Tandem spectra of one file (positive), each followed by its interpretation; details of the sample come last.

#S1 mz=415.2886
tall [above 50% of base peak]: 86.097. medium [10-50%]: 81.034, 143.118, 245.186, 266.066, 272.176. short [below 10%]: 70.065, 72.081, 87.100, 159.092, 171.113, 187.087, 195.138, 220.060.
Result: Small ions: 171.113 C8H15N2O2+, 159.092 C10H11N2+, 143.118 C7H15N2O+, 86.097 C5H12N+, 81.034 C5H5O+, 72.081 C4H10N+, 70.065 C4H8N+. Often a marker: 86.097 (leucine or isoleucine immonium); isomers are possible. Formula: undetermined. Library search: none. RT 3.0 min.

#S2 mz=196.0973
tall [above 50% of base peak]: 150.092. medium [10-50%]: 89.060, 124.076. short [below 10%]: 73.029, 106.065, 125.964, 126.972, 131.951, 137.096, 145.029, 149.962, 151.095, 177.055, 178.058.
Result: C10H14NO3+; most likely C10H13NO3 as [M+H]+. No structure assigned. RT 3.1 min.
Fragment ions: m/z 89.060 C4H9O2+ (loss of C6H5NO); m/z 106.065 C7H8N+ (loss of C3H6O3); m/z 124.076 C7H10NO+ (loss of C3H4O2); m/z 137.096 C9H13O+ (loss of CHNO2); m/z 150.092 C9H12NO+ (loss of CH2O2)

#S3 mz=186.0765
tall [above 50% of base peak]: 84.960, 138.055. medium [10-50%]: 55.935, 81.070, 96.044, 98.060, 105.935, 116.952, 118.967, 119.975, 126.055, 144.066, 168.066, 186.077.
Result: Ion formula C8H12NO4+; adduct and structure open. RT 3.3 min.
Fragment ions: m/z 81.070 C6H9+ (loss of C2H3NO4); m/z 96.044 C5H6NO+ (loss of C3H6O3); m/z 98.060 C5H8NO+ (loss of C3H4O3); m/z 126.055 C6H8NO2+ (loss of C2H4O2); m/z 138.055 C7H8NO2+ (loss of CH4O2); m/z 144.066 C6H10NO3+ (loss of C2H2O); m/z 168.066 C8H10NO3+ (loss of H2O); m/z 186.077 C8H12NO4+ precursor

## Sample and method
Source: Homo sapiens
Mass spectrometer: Q Exactive
Study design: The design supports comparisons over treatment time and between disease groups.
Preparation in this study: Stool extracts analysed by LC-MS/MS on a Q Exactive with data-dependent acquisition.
Material: feces
Clinical group: inflammatory bowel disease
Time: week 0
Study: Untargeted Metabolomics Samples UCSD
Tags: untargeted metabolomics, LCMS
